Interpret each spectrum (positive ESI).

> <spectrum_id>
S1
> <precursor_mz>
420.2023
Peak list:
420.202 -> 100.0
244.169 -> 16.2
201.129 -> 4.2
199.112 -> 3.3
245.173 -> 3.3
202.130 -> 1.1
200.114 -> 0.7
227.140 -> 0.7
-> [M+H]+ of C22H29NO7; a weak lead is O=C(O)C1OC(Oc2ccc3c(c2)C24CCCCC2C(C3)NCC4)C(O)C(O)C1O or something close to it. Likely class: Morphinans. Confidence 0.68. It comes off at 131 s.
Chance of each structure for C22H29NO7 [M+H]+: O=C(O)C1OC(Oc2ccc3c(c2)C24CCCCC2C(C3)NCC4)C(O)C(O)C1O: 0.68; O=C(O)C1OC(Oc2ccc3c(c2)C24CCNC(CC2)CC4CC3)C(O)C(O)C1O: 0.04; something else: 0.28
Fragment ions: 199.112 = C14H15O+; 201.129 = C14H17O+; 227.140 = C16H19O+; 244.169 = C16H22NO+; 420.202 = C22H30NO7+ precursor

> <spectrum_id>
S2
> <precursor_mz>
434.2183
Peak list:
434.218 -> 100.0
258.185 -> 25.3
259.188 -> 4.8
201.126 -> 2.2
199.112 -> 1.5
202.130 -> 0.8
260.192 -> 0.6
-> [M+H]+ of C23H31NO7; a weak lead is dextrorphan O-glucuronide, CN1CCC23CCCCC2C1Cc1ccc(OC2OC(C(=O)O)C(O)C(O)C2O)cc13 or something close to it. Likely class: Morphinans. Confidence 0.68. It comes off at 132 s.
Chance of each structure for C23H31NO7 [M+H]+: dextrorphan O-glucuronide, CN1CCC23CCCCC2C1Cc1ccc(OC2OC(C(=O)O)C(O)C(O)C2O)cc13: 0.68; C[N+]1(C2OC(C(=O)[O-])C(O)C(O)C2O)CCC23CCCCC2C1Cc1ccc(O)cc13 (in silico): 0.03; something else: 0.29
Fragment ions: 199.112 = C14H15O+; 201.126 = C14H17O+; 258.185 = C17H24NO+; 434.218 = C23H32NO7+ precursor

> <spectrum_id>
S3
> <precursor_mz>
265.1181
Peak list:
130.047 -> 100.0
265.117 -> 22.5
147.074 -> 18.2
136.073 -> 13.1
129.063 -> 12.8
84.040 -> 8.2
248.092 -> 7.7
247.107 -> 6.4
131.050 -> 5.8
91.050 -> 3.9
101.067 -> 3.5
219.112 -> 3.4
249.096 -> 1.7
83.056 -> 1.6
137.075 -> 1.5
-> The ion is C13H17N2O4+. A better scan would help confirm this. Some main peaks are unassigned, so the spectrum may be mixed. It comes off at 133 s.

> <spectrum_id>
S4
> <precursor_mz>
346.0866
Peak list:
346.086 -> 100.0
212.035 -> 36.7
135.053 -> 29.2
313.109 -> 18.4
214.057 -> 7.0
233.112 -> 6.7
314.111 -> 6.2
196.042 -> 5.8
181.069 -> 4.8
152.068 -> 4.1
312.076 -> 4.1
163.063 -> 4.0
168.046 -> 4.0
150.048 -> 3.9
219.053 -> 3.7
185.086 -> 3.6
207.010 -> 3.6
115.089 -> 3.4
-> Ion C16H16N3O4S+, likely [M+H]+ of C16H15N3O4S; structure open. Likely class: Benzimidazoles. A better scan would help confirm this. Confidence 0.92. It comes off at 135 s.
Chance of each structure for C16H15N3O4S [M+H]+: COc1c(C(=O)O)cnc(CSc2nc3ccc(O)cc3[nH]2)c1C (in silico): 0.17; something else: 0.83
Fragment ions: 135.053 = C7H7N2O+; 152.068 = C8H10NO2+; 168.046 = C8H10NOS+; 181.069 = C10H13OS+; 196.042 = C9H10NO2S+; 207.010 = C10H7O3S+; 346.086 = C16H16N3O4S+ precursor

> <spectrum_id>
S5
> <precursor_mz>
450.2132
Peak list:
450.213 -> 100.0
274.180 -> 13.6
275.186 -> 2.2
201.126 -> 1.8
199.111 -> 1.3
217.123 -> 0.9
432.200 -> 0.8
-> Ion C23H32NO8+, likely [M+H]+ of C23H31NO8; structure open. Confidence 0.83. It comes off at 136 s.
Chance of each structure for C23H31NO8 [M+H]+: C[N+]1([O-])CCC23CCCCC2C1Cc1ccc(OC2OC(C(=O)O)C(O)C(O)C2O)cc13 (in silico): 0.11; CN1CCC23CCCCC2C1C(O)c1ccc(OC2OC(C(=O)O)C(O)C(O)C2O)cc13: 0.11; something else: 0.78
Fragment ions: 199.111 = C14H15O+; 201.126 = C14H17O+; 217.123 = C14H17O2+; 274.180 = C17H24NO2+; 432.200 = C23H30NO7+ (loss of H2O); 450.213 = C23H32NO8+ precursor

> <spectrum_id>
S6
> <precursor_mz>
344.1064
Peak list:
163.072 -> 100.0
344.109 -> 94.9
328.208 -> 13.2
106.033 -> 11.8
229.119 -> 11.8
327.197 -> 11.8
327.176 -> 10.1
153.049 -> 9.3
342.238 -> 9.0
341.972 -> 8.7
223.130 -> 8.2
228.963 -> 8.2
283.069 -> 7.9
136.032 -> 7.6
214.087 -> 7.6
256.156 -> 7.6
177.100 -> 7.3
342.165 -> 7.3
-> Tentative formulas, best first: C15H17F3N3OS+ 0.68. Top candidate: [M+H]+ of C15H16F3N3OS. Under C15H17F3N3OS+: fragments: 283.069 C13H13F2N2OS+, 229.119 C13H16F3+, 223.130 C14H17F2+, 177.100 C10H13N2O+, 163.072 C8H10F3+, 106.033 C3H8NOS+. It comes off at 137 s.

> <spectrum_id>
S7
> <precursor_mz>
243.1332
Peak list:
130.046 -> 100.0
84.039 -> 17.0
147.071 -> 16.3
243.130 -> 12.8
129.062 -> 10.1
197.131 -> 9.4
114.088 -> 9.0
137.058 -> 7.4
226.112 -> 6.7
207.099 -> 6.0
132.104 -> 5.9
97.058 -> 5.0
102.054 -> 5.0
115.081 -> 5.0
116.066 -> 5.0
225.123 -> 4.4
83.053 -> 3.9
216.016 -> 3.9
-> Ion C11H19N2O4+, likely [M+H]+ of C11H18N2O4; structure open. Some main peaks are unassigned, so the spectrum may be mixed. It comes off at 138 s.

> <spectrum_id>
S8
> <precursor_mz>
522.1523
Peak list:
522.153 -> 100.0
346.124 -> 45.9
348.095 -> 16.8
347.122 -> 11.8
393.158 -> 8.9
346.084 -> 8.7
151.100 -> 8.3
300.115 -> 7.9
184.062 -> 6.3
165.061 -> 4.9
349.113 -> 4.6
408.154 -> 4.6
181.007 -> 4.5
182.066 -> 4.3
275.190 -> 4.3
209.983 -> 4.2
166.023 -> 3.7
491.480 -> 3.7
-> Ion C23H28N3O9S+, likely [M+H]+ of C23H27N3O9S; structure open. Likely class: Organooxygen compounds. A better scan would help confirm this. Confidence 0.70. It comes off at 142 s.
Fragment ions: 166.023 = C6H4N3O3+; 182.066 = C5H12NO6+; 184.062 = C5H14NO4S+; 522.153 = C23H28N3O9S+ precursor

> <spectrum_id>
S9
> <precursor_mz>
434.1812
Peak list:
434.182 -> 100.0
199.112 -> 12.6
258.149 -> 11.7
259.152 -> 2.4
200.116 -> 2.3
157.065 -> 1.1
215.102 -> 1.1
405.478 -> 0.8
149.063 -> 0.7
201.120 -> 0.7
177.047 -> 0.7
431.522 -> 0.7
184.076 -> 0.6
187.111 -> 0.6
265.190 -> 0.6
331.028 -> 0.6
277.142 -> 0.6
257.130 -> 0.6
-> Losses from the precursor: C6H8O6 to 258.149. It comes off at 143 s.

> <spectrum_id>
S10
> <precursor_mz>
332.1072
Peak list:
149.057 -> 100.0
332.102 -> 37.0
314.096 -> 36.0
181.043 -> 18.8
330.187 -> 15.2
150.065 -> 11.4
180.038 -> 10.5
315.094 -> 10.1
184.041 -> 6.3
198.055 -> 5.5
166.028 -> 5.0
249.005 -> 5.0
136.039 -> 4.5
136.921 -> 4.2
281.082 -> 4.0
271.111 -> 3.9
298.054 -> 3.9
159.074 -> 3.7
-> Tentatively COc1c(C)cnc(CS(=O)c2nc3ccc(O)cc3[nH]2)c1C (C16H17N3O3S, [M+H]+). A better scan would help confirm this. Confidence 0.63. It comes off at 145 s.
Chance of each structure for C16H17N3O3S [M+H]+: COc1c(C)cnc(CS(=O)c2nc3ccc(O)cc3[nH]2)c1C: 0.63; something else: 0.37
Fragment ions: 136.039 = C7H6NO2+; 150.065 = C7H8N3O+; 180.038 = C7H6N3O3+; 181.043 = C8H9N2OS+; 184.041 = C8H10NO2S+; 198.055 = C12H8NO2+; 314.096 = C16H16N3O2S+ (loss of H2O); 332.102 = C16H18N3O3S+ precursor

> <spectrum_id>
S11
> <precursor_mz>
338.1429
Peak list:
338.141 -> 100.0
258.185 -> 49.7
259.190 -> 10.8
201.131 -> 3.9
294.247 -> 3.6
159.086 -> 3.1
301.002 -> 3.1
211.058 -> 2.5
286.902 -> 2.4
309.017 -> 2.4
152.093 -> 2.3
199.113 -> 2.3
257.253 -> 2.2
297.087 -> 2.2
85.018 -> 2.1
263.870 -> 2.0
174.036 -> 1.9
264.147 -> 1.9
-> Ion C17H24NO4S+, likely [M+H]+ of C17H23NO4S; structure open. A better scan would help confirm this. Confidence 0.90. It comes off at 147 s.
Chance of each structure for C17H23NO4S [M+H]+: CN1CCC23CCCCC2C1Cc1ccc(OS(=O)(=O)O)cc13 (in silico): 0.13; something else: 0.87
Fragment ions: 201.131 = C11H21OS+; 211.058 = C14H11S+; 258.185 = C17H24NO+ (loss of SO3); 338.141 = C17H24NO4S+ precursor

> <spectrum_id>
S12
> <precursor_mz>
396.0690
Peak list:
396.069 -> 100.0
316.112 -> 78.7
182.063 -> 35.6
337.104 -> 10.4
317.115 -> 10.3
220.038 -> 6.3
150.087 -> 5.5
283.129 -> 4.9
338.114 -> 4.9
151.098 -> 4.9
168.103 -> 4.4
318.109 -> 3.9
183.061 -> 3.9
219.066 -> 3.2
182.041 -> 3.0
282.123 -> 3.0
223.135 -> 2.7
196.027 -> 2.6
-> Ion C16H18N3O5S2+, likely [M+H]+ of C16H17N3O5S2; structure open. Confidence 0.81. It comes off at 151 s.
Chance of each structure for C16H17N3O5S2 [M+H]+: COc1c(C)cnc(CSc2nc3ccc(OS(=O)(=O)O)cc3[nH]2)c1C (in silico): 0.18; something else: 0.82
Fragment ions: 150.087 = C4H12N3O3+; 182.063 = C9H12NOS+; 316.112 = C16H18N3O2S+ (loss of SO3); 318.109 = C15H16N3O5+ (loss of CH2S2); 396.069 = C16H18N3O5S2+ precursor

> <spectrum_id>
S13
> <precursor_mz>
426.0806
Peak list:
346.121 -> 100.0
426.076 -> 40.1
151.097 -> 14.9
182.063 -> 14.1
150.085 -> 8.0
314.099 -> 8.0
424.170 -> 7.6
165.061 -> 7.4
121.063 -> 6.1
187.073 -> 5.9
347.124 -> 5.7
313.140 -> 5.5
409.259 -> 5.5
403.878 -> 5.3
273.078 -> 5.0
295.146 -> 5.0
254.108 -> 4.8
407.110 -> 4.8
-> Tentative composition C17H20N3O6S2+. A better scan would help confirm this. Confidence 0.66. It comes off at 152 s.
Fragment ions: 121.063 = C8H9O+; 150.085 = C4H12N3O3+; 182.063 = C9H12NOS+; 346.121 = C17H20N3O3S+ (loss of SO3); 426.076 = C17H20N3O6S2+ precursor

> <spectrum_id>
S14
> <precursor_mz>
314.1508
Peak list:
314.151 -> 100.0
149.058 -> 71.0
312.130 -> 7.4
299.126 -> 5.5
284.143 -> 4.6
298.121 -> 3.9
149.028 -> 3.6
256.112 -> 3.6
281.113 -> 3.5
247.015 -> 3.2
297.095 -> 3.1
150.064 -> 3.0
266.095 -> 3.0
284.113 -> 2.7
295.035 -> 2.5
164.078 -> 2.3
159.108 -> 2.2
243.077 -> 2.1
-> Tentative formulas, best first: C17H20N3O3+ 0.46. It comes off at 152 s.

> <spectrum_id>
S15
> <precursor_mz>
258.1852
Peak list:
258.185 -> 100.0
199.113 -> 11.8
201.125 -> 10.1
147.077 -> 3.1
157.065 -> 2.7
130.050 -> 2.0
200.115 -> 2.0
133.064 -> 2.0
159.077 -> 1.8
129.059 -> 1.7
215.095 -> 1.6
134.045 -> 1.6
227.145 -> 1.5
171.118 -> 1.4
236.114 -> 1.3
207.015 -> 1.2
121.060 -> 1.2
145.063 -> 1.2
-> The ion is C17H24NO+. Likely class: Morphinans. A better scan would help confirm this. Confidence 0.94. It comes off at 155 s.
Fragment ions: 133.064 = C9H9O+; 145.063 = C10H9O+; 157.065 = C11H9O+; 171.118 = C13H15+ (loss of C4H9NO); 199.113 = C14H15O+ (loss of C3H9N); 201.125 = C14H17O+ (loss of C3H7N); 258.185 = C17H24NO+ precursor

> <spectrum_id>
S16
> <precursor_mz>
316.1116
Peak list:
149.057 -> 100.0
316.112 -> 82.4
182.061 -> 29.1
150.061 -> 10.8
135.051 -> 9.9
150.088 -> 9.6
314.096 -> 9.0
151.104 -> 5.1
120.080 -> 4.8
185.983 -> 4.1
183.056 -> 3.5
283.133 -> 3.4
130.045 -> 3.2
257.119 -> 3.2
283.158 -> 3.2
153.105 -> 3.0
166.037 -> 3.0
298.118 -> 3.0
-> Ion C16H18N3O2S+, likely [M+H]+ of C16H17N3O2S; structure open. Likely class: Benzimidazoles. A better scan would help confirm this. Confidence 0.93. It comes off at 155 s.
Chance of each structure for C16H17N3O2S [M+H]+: Omeprazole 4-desmethylthioether, COc1ccc2nc(SCc3[nH]cc(C)c(=O)c3C)[nH]c2c1: 0.30; something else: 0.70
Fragment ions: 120.080 = C8H10N+; 316.112 = C16H18N3O2S+ precursor

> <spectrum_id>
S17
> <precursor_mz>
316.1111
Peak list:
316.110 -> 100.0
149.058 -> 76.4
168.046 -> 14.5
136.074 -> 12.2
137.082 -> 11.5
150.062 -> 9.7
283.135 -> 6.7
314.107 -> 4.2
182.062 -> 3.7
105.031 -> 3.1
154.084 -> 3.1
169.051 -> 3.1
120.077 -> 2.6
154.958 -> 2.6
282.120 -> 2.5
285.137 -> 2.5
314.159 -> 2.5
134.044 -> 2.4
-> Ion C16H18N3O2S+, likely [M+H]+ of C16H17N3O2S; structure open. A better scan would help confirm this. Confidence 0.93. It comes off at 157 s.
Chance of each structure for C16H17N3O2S [M+H]+: Omeprazole 4-desmethylthioether, COc1ccc2nc(SCc3[nH]cc(C)c(=O)c3C)[nH]c2c1: 0.30; something else: 0.70
Fragment ions: 136.074 = C8H10NO+; 154.084 = C8H12NO2+; 168.046 = C8H10NOS+; 182.062 = C9H12NOS+; 316.110 = C16H18N3O2S+ precursor

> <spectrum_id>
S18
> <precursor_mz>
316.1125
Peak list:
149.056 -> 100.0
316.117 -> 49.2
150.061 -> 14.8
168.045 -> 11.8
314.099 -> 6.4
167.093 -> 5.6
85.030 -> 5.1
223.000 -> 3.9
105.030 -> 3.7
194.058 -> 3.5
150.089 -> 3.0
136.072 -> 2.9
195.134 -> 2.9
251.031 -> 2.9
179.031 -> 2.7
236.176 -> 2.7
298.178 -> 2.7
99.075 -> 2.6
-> Ion C16H18N3O2S+, likely [M+H]+ of C16H17N3O2S; structure open. Likely class: Benzimidazoles. A better scan would help confirm this. Confidence 0.92. It comes off at 158 s.
Chance of each structure for C16H17N3O2S [M+H]+: Omeprazole 4-desmethylthioether, COc1ccc2nc(SCc3[nH]cc(C)c(=O)c3C)[nH]c2c1: 0.30; something else: 0.70
Fragment ions: 168.045 = C11H6NO+

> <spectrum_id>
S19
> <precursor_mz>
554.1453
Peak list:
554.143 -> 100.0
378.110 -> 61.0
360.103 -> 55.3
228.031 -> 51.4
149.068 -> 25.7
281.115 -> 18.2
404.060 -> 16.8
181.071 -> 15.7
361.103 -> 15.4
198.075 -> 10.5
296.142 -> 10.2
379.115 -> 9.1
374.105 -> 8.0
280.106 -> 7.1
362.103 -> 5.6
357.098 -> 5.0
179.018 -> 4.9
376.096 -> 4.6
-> Tentative composition C23H28N3O11S+. Confidence 0.58. It comes off at 159 s.
Fragment ions: 179.018 = C5H7O7+; 181.071 = C6H13O6+; 198.075 = C9H12NO4+; 228.031 = C9H10NO4S+; 280.106 = C16H14N3O2+; 378.110 = C17H20N3O5S+; 554.143 = C23H28N3O11S+ precursor

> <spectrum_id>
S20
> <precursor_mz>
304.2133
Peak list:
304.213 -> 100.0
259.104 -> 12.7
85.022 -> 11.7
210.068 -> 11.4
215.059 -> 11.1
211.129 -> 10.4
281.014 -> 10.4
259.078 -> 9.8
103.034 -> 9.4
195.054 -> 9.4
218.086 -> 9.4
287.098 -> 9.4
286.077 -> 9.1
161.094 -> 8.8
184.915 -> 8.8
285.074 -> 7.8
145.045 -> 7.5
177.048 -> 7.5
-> Tentative composition C15H30NO5+. A better scan would help confirm this. It comes off at 160 s.

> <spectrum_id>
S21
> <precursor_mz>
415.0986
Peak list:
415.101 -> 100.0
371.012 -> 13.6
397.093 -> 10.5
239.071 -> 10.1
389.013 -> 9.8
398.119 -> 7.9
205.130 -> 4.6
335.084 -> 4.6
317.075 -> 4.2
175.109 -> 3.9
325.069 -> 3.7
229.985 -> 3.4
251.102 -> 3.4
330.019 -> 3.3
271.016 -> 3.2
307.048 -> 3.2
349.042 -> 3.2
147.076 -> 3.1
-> The ion is C19H20NaO9+. This ion alone may not settle the call. It comes off at 163 s.

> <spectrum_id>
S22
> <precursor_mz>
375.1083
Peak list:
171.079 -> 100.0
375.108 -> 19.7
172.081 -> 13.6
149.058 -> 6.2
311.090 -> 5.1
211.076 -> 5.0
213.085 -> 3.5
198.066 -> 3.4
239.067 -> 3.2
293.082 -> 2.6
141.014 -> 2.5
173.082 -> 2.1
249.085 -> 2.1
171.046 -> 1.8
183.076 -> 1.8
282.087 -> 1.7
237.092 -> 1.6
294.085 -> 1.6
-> Not annotated. It comes off at 164 s.

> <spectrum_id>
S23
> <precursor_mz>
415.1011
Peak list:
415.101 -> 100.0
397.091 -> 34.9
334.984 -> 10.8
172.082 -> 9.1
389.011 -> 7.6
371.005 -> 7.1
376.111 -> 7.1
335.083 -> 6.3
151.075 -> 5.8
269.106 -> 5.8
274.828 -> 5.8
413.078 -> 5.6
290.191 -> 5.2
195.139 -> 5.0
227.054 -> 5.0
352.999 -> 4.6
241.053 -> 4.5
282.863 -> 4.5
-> The ion is C19H20NaO9+. This ion alone may not settle the call. It comes off at 164 s.

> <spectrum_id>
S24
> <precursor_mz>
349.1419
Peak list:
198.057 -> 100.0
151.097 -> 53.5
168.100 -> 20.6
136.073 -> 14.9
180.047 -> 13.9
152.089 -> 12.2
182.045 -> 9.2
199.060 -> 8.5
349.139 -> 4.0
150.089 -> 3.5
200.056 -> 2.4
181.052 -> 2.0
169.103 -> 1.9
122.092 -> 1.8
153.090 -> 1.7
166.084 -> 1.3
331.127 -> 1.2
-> Tentative composition C20H22NaO4+. This ion alone may not settle the call. Some main peaks are unassigned, so the spectrum may be mixed. It comes off at 164 s.

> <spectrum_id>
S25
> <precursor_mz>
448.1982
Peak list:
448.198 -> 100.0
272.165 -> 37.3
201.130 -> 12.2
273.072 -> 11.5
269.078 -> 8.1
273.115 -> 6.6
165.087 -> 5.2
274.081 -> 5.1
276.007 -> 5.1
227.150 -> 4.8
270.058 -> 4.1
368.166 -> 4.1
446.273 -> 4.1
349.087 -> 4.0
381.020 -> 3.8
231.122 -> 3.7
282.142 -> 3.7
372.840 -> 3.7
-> Ion C23H30NO8+, likely [M+H]+ of C23H29NO8; structure open. A better scan would help confirm this. Confidence 0.81. It comes off at 165 s.
Fragment ions: 231.122 = C11H19O5+; 269.078 = C16H13O4+; 270.058 = C11H12NO7+; 272.165 = C17H22NO2+; 273.072 = C15H13O5+; 349.087 = C17H17O8+ (loss of C6H13N); 368.166 = C18H26NO7+ (loss of C5H4O); 448.198 = C23H30NO8+ precursor

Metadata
Species: Homo sapiens
Acquired on: maXis
Study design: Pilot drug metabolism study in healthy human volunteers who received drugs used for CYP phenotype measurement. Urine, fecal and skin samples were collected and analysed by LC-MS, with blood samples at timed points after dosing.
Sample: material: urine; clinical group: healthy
Project: DrugMetabolism
